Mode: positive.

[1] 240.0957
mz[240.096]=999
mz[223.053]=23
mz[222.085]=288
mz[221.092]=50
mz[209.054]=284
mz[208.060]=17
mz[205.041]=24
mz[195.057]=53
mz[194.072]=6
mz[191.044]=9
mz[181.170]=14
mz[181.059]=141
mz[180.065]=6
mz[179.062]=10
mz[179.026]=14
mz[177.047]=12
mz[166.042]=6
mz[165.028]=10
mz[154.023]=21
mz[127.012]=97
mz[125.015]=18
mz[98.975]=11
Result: Ion formula probably C13H17ClNO+. What was isolated is the M+2 isotope of that ion. Retention 510 s.

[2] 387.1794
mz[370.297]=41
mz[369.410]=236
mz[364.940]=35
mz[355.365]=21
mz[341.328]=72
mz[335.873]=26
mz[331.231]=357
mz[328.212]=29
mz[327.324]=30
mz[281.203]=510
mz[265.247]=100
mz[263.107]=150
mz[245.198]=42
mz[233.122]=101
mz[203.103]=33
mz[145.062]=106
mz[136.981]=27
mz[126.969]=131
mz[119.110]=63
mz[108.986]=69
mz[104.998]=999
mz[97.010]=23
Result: Ion formula probably C22H27O6+. This scan alone may not settle the call. Some main peaks are unassigned, so the spectrum may be mixed. Retention 492 s.

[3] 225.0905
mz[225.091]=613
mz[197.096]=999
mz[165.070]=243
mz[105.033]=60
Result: Tentatively methyl 2-hydroxy-2,2-diphenylacetate, COC(=O)C(O)(c1ccccc1)c1ccccc1 (C15H14O3, [M+H-H2O]+). Retention 506 s.
Peak formulas, by exact mass: 225.091 precursor; 197.096 C14H13O+ (CO lost); 165.070 C13H9+ (C2H4O2 lost); 105.033 C7H5O+
Possible structures for C15H14O3 [M+H-H2O]+ (probability): methyl 2-hydroxy-2,2-diphenylacetate, COC(=O)C(O)(c1ccccc1)c1ccccc1 (0.69); not listed (0.31)

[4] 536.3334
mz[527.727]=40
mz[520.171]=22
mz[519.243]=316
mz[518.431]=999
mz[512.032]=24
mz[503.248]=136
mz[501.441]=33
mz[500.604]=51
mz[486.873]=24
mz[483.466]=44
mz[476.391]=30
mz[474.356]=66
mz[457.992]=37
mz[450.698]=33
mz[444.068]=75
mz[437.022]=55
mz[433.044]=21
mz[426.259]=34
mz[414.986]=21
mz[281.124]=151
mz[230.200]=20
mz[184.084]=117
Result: The ion is C26H51NO8P+. This scan alone may not settle the call. Some main peaks are unassigned, so the spectrum may be mixed. Retention 505 s.

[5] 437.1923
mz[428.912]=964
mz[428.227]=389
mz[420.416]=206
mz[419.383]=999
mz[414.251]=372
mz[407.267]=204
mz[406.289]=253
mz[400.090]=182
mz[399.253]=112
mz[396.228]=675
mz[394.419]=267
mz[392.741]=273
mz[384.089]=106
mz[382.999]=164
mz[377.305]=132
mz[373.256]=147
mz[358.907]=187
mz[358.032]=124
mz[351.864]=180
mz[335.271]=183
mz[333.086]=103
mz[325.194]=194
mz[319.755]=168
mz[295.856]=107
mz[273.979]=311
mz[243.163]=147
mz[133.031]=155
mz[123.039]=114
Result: Ion formula probably C24H30NaO6+. This scan alone may not settle the call. Some main peaks are unassigned, so the spectrum may be mixed. Retention 498 s.

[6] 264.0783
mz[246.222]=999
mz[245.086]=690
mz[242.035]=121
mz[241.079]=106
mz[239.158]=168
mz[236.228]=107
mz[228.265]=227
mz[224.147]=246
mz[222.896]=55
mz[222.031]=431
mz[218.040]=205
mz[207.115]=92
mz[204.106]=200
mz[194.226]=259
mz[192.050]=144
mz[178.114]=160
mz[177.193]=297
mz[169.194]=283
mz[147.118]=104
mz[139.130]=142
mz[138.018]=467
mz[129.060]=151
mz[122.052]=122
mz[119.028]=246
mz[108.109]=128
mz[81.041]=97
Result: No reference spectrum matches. No confident formula. Neutral losses: C3H6 to 222.031. Fragments with one fitting formula: 147.118 C11H15+. Retention 494 s.

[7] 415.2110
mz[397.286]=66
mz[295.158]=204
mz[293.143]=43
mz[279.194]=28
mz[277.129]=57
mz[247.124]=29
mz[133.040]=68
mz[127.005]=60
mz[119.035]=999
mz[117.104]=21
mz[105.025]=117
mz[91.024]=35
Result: Ion formula probably C24H31O6+. Another ion of the same compound would help confirm this. Retention 490 s.
Peak formulas, by exact mass: 119.035 C4H7O4+

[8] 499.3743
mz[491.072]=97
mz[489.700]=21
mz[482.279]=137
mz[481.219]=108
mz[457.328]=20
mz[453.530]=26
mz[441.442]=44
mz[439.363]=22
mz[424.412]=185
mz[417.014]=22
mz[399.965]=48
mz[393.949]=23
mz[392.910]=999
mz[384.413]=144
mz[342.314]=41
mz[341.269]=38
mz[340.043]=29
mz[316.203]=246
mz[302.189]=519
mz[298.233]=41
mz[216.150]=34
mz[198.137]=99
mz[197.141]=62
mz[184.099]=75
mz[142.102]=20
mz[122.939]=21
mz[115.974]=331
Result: The ion is C27H51N2O6+. This scan alone may not settle the call. Some main peaks are unassigned, so the spectrum may be mixed. Retention 496 s.

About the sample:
Organism or sample type: Papio anubis
Acquired on: LTQ Orbitrap Velos (Thermo Scientific)
Sample: material: fetal cardiac tissue
Title: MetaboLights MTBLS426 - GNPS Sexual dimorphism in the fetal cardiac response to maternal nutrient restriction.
